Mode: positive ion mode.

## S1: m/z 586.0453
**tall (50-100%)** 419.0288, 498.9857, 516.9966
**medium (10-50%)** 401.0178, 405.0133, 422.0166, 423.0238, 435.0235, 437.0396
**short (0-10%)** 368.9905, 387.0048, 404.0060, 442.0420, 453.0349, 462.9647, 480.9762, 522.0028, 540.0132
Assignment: Ranked ion formulas (unconfirmed): C15H23N3NaO16P2+ 0.11. Retention time: 7.0 min.

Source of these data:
Sample origin: Carpinus betulus
Instrument: Orbitrap Fusion
This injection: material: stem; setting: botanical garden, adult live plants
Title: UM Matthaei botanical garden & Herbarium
